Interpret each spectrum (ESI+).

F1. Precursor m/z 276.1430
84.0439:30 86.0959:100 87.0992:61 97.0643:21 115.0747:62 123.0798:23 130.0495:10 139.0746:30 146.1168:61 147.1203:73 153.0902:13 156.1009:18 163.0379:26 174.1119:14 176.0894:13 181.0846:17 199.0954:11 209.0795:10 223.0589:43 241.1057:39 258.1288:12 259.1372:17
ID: Ion formula probably C12H22NO6+. Estimated probability 0.72. It comes off at 225 s.
Peaks: 241.1057 C12H17O5+ loss of H2O + NH3 | 209.0795 C11H13O4+ loss of CH9NO2 | 199.0954 C10H15O4+ loss of C2H7NO2 | 181.0846 C10H13O3+ loss of C2H9NO3 | 174.1119 C8H16NO3+ | 163.0379 C9H7O3+ | 156.1009 C8H14NO2+ | 153.0902 C9H13O2+ | 146.1168 C7H16NO2+ | 139.0746 C8H11O2+ | 130.0495 C5H8NO3+ | 123.0798 C8H11O+ | 115.0747 C6H11O2+ | 97.0643 C6H9O+ | 86.0959 C5H12N+ | 84.0439 C4H6NO+

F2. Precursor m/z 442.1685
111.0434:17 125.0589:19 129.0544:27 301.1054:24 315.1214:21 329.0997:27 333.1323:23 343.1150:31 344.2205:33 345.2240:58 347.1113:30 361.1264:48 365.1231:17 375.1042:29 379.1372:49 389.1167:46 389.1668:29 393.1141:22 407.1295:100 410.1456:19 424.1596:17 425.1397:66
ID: Ion formula C20H28NO10+; adduct and structure open. Estimated probability 1.00. It comes off at 230 s.
Peaks: 389.1668 C17H27NO9+• | 379.1372 C19H23O8+ loss of CH5NO2 | 361.1264 C19H21O7+ loss of CH7NO3 | 347.1113 C18H19O7+ loss of C2H9NO3 | 343.1150 C19H19O6+ loss of CH9NO4 | 333.1323 C18H21O6+ | 329.0997 C18H17O6+ | 315.1214 C18H19O5+ | 301.1054 C17H17O5+ | 129.0544 C6H9O3+ | 125.0589 C7H9O2+ | 111.0434 C6H7O2+

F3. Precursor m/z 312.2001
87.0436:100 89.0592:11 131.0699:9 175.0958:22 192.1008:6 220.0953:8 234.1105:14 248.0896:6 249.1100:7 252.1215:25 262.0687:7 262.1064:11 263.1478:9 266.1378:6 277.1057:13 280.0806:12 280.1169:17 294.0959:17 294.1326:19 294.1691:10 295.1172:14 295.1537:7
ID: Likely formula C13H26O7 ([M+NH4]+, ion C13H30NO7+). It comes off at 227 s.

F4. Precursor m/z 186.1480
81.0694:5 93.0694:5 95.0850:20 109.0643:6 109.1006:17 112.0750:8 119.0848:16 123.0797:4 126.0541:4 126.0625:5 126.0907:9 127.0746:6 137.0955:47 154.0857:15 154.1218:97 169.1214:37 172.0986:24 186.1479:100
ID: Tentatively methyl 2-[1-(aminomethyl)cyclohexyl]acetate, COC(=O)CC1(CN)CCCCC1 (C10H19NO2, [M+H]+). Estimated probability 0.61. It comes off at 227 s.
Candidates for C10H19NO2 [M+H]+, with the chance of each: methyl 2-[1-(aminomethyl)cyclohexyl]acetate, COC(=O)CC1(CN)CCCCC1, p=0.61 | Atagabalin, CC1CC(CN)(CC(=O)O)CC1C, p=0.07 | other, p=0.32
Peaks: 186.1479 precursor | 169.1214 C10H17O2+ loss of NH3 | 154.1218 C9H16NO+ loss of CH4O | 137.0955 C9H13O+ loss of CH7NO | 127.0746 C7H11O2+ loss of C3H9N | 126.0907 C7H12NO+ loss of C3H8O | 123.0797 C8H11O+ loss of C2H9NO | 119.0848 C9H11+ loss of CH9NO2 | 112.0750 C6H10NO+ loss of C4H10O | 109.1006 C8H13+ loss of C2H7NO2 | 109.0643 C7H9O+ loss of C3H11NO | 95.0850 C7H11+ loss of C3H9NO2 | 93.0694 C7H9+ loss of C3H11NO2 | 81.0694 C6H9+

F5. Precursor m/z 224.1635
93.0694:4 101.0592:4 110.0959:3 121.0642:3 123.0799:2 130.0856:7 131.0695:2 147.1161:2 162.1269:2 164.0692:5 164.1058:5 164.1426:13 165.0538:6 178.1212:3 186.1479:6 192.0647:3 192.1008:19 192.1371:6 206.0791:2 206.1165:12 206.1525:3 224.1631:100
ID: Ion formula probably C13H22NO2+. This ion alone may not settle the call. Estimated probability 0.83. It comes off at 224 s.
Peaks: 224.1631 precursor | 206.1525 C13H20NO+ loss of H2O | 192.1371 C12H18NO+ loss of CH4O | 186.1479 C10H20NO2+ loss of C3H2 | 178.1212 C11H16NO+ loss of C2H6O | 164.1426 C11H18N+ loss of C2H4O2 | 164.1058 C10H14NO+ loss of C3H8O | 162.1269 C11H16N+ loss of C2H6O2 | 147.1161 C11H15+ loss of C2H7NO2 | 123.0799 C8H11O+ | 121.0642 C8H9O+ | 101.0592 C5H9O2+ | 93.0694 C7H9+

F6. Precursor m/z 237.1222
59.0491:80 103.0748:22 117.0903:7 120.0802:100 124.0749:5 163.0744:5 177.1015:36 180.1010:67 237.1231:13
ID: [M+H]+ of C12H16N2O3; a weak lead is methyl (2S)-2-[(2-aminoacetyl)amino]-3-phenylpropanoate, COC(=O)C(Cc1ccccc1)NC(=O)CN or something close to it. Class: Carboxylic acids and derivatives. Estimated probability 0.53. It comes off at 224 s.
Candidates for C12H16N2O3 [M+H]+, with the chance of each: methyl (2S)-2-[(2-aminoacetyl)amino]-3-phenylpropanoate, COC(=O)C(Cc1ccccc1)NC(=O)CN, p=0.53 | other, p=0.47
Peaks: 237.1231 precursor | 180.1010 C10H14NO2+ loss of C2H3NO | 177.1015 C10H13N2O+ loss of C2H4O2 | 163.0744 C10H11O2+ loss of C2H6N2O | 124.0749 C7H10NO+ | 120.0802 C8H10N+ | 117.0903 C6H13O2+ | 103.0748 C5H11O2+ | 59.0491 C3H7O+

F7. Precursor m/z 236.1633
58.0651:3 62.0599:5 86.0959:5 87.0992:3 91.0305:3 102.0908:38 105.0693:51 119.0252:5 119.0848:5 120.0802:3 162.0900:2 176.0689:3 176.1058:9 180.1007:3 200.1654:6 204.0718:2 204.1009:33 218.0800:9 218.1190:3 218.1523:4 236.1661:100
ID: Low-mass fragments fit 120.0802 C8H10N+, 119.0848 C9H11+, 105.0693 C8H9+, 102.0908 C5H12NO+, 86.0959 C5H12N+, 62.0599 C2H8NO+, 58.0651 C3H8N+. It comes off at 225 s.

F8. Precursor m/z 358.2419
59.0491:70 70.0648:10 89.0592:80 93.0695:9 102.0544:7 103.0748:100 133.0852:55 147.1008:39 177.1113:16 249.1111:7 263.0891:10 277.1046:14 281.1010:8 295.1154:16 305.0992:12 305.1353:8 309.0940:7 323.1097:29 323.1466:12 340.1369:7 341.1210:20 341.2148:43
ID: [M+NH4]+ of C15H32O8, probably COCCOCCOCCOCCOCCOCCOCCO. Class: Organooxygen compounds. Estimated probability 0.75. It comes off at 228 s.
Candidates for C15H32O8 [M+NH4]+, with the chance of each: COCCOCCOCCOCCOCCOCCOCCO, p=0.75 | other, p=0.25
Peaks: 341.2148 C15H33O8+ loss of NH3 | 177.1113 C8H17O4+ | 147.1008 C7H15O3+ | 133.0852 C6H13O3+ | 103.0748 C5H11O2+ | 93.0695 C7H9+ | 89.0592 C4H9O2+ | 59.0491 C3H7O+

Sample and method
Source given for the study: environmental samples
Method: laboratory 30
Material: algae extract 5% in marine DOM
Extract: PPL solid-phase extraction
Study: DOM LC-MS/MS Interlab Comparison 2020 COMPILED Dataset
